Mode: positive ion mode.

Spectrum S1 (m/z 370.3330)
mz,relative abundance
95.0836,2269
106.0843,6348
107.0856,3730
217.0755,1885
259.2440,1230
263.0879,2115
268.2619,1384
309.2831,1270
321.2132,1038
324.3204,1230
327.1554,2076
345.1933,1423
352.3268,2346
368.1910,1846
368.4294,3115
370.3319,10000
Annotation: Best ion formula, uncertain: C22H44NO3+. tR 406 s.

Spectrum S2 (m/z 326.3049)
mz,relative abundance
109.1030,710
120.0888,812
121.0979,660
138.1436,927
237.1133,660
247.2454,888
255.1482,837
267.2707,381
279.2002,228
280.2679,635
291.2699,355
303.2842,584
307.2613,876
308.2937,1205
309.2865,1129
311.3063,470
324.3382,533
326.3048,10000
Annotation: Ion formula C20H40NO2+; adduct and structure open. tR 414 s.

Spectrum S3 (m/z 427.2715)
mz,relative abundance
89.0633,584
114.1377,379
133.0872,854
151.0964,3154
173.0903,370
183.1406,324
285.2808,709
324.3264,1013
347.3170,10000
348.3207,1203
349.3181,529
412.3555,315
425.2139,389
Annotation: Tentatively 2-[2-(2-tetradecoxyethoxy)ethoxy]ethyl hydrogen sulfate, CCCCCCCCCCCCCCOCCOCCOCCOS(=O)(=O)O or a related isomer (C20H42O7S, [M+H]+). This scan alone may not settle the call. tR 404 s.
Chance of each structure for C20H42O7S [M+H]+: 0.65 2-[2-(2-tetradecoxyethoxy)ethoxy]ethyl hydrogen sulfate, CCCCCCCCCCCCCCOCCOCCOCCOS(=O)(=O)O; 0.35 other
Assigned peaks: 151.0964 C6H15O4+; 347.3170 C20H43O4+

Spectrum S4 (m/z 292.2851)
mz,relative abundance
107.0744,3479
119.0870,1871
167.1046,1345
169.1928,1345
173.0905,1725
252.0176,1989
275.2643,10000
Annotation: Ion formula C16H38NO3+; adduct and structure open. This scan alone may not settle the call. Some main peaks are unassigned, so the spectrum may be mixed. tR 399 s.

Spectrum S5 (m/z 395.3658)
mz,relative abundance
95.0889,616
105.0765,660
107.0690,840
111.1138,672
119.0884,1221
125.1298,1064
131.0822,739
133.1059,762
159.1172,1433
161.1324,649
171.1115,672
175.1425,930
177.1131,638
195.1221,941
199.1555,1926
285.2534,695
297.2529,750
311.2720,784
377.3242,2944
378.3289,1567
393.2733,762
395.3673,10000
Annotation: Best ion formula, uncertain: C29H47+. This scan alone may not settle the call. tR 420 s.

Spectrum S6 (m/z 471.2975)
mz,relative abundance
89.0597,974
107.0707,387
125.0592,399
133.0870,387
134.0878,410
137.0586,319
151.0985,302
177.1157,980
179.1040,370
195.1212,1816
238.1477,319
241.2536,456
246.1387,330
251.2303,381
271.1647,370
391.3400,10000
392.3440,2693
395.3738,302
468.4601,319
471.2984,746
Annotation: Tentatively CCCCCCCCCCCCCCOCCOCCOCCOCCOS(=O)(=O)O or a related isomer (C22H46O8S, [M+H]+). Class: Organic sulfuric acids and derivatives. tR 408 s.
Chance of each structure for C22H46O8S [M+H]+: 0.68 CCCCCCCCCCCCCCOCCOCCOCCOCCOS(=O)(=O)O; 0.32 other
Assigned peaks: 89.0597 C4H9O2+; 241.2536 C16H33O+; 391.3400 C22H47O5+; 471.2984 C22H47O8S+ precursor

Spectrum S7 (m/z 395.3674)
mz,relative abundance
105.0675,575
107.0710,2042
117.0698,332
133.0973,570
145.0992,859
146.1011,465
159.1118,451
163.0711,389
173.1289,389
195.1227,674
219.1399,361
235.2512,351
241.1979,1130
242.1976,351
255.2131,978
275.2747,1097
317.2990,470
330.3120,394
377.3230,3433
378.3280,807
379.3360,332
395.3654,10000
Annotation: Best ion formula, uncertain: C29H47+. This scan alone may not settle the call. tR 419 s.

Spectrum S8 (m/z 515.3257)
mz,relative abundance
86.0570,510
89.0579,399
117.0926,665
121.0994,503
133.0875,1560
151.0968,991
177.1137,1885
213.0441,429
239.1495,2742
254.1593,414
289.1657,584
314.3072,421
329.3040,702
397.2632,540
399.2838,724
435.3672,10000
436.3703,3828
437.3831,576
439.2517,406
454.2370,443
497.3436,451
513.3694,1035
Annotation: Tentatively CCCCCCCCCCCCCCOCCOCCOCCOCCOCCOS(=O)(=O)O or a related isomer (C24H50O9S, [M+H]+). This scan alone may not settle the call. tR 410 s.
Chance of each structure for C24H50O9S [M+H]+: 0.56 CCCCCCCCCCCCCCOCCOCCOCCOCCOCCOS(=O)(=O)O; 0.44 other
Assigned peaks: 151.0968 C6H15O4+; 213.0441 C6H13O6S+; 239.1495 C10H23O6+; 329.3040 C20H41O3+; 397.2632 C19H41O6S+; 435.3672 C24H51O6+

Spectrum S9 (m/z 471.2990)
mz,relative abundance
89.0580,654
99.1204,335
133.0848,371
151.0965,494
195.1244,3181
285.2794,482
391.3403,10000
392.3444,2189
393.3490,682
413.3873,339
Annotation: Best ion formula, uncertain: C22H47O8S+. This scan alone may not settle the call. tR 407 s.
Chance of each structure for C22H46O8S [M+H]+: 0.27 CCCCCCCCCCCCCCOCCOCCOCCOCCOS(=O)(=O)O; 0.09 CCCCCCCCCCCCOCCOCCOCCOCC(CC)OS(=O)(=O)O; 0.04 CCCCCCCCCCOCCCOCCCOCCCOCCCOS(=O)(=O)O; 0.60 other
Assigned peaks: 151.0965 C6H15O4+; 285.2794 C18H37O2+; 391.3403 C22H47O5+

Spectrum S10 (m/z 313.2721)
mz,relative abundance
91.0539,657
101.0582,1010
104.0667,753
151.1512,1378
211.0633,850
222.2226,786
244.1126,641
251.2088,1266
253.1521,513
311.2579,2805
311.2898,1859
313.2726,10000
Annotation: Best ion formula, uncertain: C19H37O3+. This scan alone may not settle the call. tR 422 s.

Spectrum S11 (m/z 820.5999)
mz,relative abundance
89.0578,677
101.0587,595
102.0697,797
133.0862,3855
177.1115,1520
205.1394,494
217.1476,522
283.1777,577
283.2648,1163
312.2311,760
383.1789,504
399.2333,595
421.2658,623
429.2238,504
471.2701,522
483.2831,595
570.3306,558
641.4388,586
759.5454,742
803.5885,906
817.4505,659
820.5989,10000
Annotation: Best ion formula, uncertain: C40H86NO15+. This spectrum alone may not be enough to confirm it. tR 390 s.
Chance of each structure for C40H82O15 [M+NH4]+: 0.25 CCCCCCCCCCCCOCCOCCOCCOCCOCCOCCOCCOCCOCCOCCOCCOCCOCCOCCO; 0.75 other
Assigned peaks: 101.0587 C5H9O2+; 133.0862 C6H13O3+; 177.1115 C8H17O4+; 217.1476 C14H19NO+•; 283.1777 C15H25NO4+•; 283.2648 C18H35O2+; 312.2311 C21H30NO+; 399.2333 C28H31O2+; 759.5454 C38H79O14+; 820.5989 C40H86NO15+ precursor

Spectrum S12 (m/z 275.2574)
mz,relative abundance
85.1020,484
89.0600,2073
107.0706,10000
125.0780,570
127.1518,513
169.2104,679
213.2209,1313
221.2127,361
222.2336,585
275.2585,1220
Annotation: [M+H]+ of C16H34O3; probably 2-(2-dodecoxyethoxy)ethanol, CCCCCCCCCCCCOCCOCCO or a near isomer. tR 398 s.
Chance of each structure for C16H34O3 [M+H]+: 0.78 2-(2-dodecoxyethoxy)ethanol, CCCCCCCCCCCCOCCOCCO; 0.22 other
Assigned peaks: 85.1020 C6H13+; 107.0706 C4H11O3+; 213.2209 C14H29O+; 275.2585 C16H35O3+ precursor

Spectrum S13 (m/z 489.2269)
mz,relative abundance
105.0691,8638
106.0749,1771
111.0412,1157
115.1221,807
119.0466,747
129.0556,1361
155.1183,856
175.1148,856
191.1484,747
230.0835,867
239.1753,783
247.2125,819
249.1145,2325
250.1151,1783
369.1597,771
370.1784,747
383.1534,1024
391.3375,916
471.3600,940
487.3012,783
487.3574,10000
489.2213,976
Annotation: Best ion formula, uncertain: C30H33O6+. Another ion of the same compound would help confirm this. tR 411 s.

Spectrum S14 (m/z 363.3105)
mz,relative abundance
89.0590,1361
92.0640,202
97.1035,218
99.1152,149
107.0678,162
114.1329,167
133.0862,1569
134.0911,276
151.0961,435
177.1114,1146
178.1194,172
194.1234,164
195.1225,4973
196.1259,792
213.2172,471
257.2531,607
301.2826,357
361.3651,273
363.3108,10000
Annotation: Tentatively 3,6,9,12-Tetraoxatetracosan-1-ol, CCCCCCCCCCCCOCCOCCOCCOCCO or a related isomer (C20H42O5, [M+H]+). Class: Organooxygen compounds. tR 397 s.
Chance of each structure for C20H42O5 [M+H]+: 0.34 3,6,9,12-Tetraoxatetracosan-1-ol, CCCCCCCCCCCCOCCOCCOCCOCCO; 0.66 other
Assigned peaks: 151.0961 C6H15O4+; 195.1225 C8H19O5+; 363.3108 C20H43O5+ precursor

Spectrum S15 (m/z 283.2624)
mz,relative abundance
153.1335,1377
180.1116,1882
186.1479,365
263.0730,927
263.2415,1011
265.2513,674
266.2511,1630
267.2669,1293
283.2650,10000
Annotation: Ion C18H35O2+, likely [M+H]+ of C18H34O2; structure open. tR 401 s.

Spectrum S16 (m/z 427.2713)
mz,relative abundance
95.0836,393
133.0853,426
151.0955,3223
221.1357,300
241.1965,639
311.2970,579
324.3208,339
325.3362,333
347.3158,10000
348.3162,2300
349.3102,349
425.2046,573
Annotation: Tentatively 2-[2-(2-tetradecoxyethoxy)ethoxy]ethyl hydrogen sulfate, CCCCCCCCCCCCCCOCCOCCOCCOS(=O)(=O)O or a related isomer (C20H42O7S, [M+H]+). tR 402 s.
Chance of each structure for C20H42O7S [M+H]+: 0.61 2-[2-(2-tetradecoxyethoxy)ethoxy]ethyl hydrogen sulfate, CCCCCCCCCCCCCCOCCOCCOCCOS(=O)(=O)O; 0.39 other
Assigned peaks: 133.0853 C6H13O3+; 151.0955 C6H15O4+; 347.3158 C20H43O4+

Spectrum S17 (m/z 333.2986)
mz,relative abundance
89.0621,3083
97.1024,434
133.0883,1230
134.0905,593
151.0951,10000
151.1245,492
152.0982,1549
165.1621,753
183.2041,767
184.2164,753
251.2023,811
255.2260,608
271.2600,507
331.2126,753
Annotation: Best ion formula, uncertain: C19H41O4+. This scan alone may not settle the call. tR 418 s.

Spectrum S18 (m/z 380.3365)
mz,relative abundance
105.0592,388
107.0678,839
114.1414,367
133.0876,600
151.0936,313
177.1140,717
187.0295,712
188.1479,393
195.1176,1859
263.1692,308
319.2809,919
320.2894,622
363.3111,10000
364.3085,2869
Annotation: [M+NH4]+ of C20H42O5; probably 3,6,9,12-Tetraoxatetracosan-1-ol, CCCCCCCCCCCCOCCOCCOCCOCCO or a near isomer. This scan alone may not settle the call. tR 399 s.
Chance of each structure for C20H42O5 [M+NH4]+: 0.72 3,6,9,12-Tetraoxatetracosan-1-ol, CCCCCCCCCCCCOCCOCCOCCOCCO; 0.28 other
Assigned peaks: 363.3111 C20H43O5+

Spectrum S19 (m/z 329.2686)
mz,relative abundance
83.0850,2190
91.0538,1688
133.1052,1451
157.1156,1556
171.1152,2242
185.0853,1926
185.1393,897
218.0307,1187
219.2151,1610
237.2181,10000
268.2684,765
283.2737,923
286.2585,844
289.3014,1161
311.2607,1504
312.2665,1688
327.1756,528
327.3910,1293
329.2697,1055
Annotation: Best ion formula, uncertain: C19H37O4+. Some main peaks are unassigned, so the spectrum may be mixed. tR 404 s.

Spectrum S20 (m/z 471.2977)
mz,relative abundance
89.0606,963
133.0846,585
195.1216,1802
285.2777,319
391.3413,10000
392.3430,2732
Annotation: Best ion formula, uncertain: C22H47O8S+. tR 406 s.
Chance of each structure for C22H46O8S [M+H]+: 0.30 CCCCCCCCCCCCCCOCCOCCOCCOCCOS(=O)(=O)O; 0.14 CCCCCCCCCCCCOCCOCCOCCOCC(CC)OS(=O)(=O)O; 0.03 CCCCCCCCCCOCCCOCCCOCCCOCCCOS(=O)(=O)O; 0.53 other
Assigned peaks: 89.0606 C4H9O2+; 133.0846 C6H13O3+; 195.1216 C8H19O5+; 391.3413 C22H47O5+

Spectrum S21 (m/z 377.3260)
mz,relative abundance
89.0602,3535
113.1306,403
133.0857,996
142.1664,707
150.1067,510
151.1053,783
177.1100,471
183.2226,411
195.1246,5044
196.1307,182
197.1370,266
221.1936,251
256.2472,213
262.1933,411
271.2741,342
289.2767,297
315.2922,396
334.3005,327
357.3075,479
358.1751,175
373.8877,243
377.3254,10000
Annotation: Best ion formula, uncertain: C21H45O5+. This scan alone may not settle the call. tR 418 s.

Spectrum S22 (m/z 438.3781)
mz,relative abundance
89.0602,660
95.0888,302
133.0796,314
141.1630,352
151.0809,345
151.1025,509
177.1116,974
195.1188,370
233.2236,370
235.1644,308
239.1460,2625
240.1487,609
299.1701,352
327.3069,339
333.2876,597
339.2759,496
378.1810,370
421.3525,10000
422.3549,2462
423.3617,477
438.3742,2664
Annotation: Ion C23H52NO6+, likely [M+NH4]+ of C23H48O6; structure open. This scan alone may not settle the call. tR 416 s.
Chance of each structure for C23H48O6 [M+NH4]+: 0.10 2-[2-[2-[2-(2-tridecoxyethoxy)ethoxy]ethoxy]ethoxy]ethanol, CCCCCCCCCCCCCOCCOCCOCCOCCOCCO; 0.03 CC(C)CCCCCCCCCCOCCOCCOCCOCCOCCO; 0.87 other
Assigned peaks: 421.3525 C23H49O6+; 438.3742 C23H52NO6+ precursor

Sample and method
Species: Homo sapiens
Instrument: maXis
Preparation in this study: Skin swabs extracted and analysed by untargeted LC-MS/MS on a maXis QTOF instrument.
Material: skin swab
Clinical group: psoriasis
Dataset: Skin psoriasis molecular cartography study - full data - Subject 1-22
